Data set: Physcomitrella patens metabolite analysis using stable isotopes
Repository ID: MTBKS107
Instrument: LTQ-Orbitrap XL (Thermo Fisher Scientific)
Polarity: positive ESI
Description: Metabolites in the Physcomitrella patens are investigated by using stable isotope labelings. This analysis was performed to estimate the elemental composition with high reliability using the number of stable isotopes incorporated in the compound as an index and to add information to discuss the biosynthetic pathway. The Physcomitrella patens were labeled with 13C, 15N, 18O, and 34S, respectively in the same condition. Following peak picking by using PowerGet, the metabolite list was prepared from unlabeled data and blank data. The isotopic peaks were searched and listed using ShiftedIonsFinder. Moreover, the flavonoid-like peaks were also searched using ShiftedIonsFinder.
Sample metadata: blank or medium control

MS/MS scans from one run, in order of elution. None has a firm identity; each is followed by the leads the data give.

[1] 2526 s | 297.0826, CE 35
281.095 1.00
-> Reads as siloxane background ion. This scan alone may not settle the call. Estimated probability 0.93.

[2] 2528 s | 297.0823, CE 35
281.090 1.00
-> Reads as siloxane background ion. This scan alone may not settle the call. Estimated probability 0.93.

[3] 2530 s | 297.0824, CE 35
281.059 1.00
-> Reads as siloxane background ion. This scan alone may not settle the call. Estimated probability 0.93.
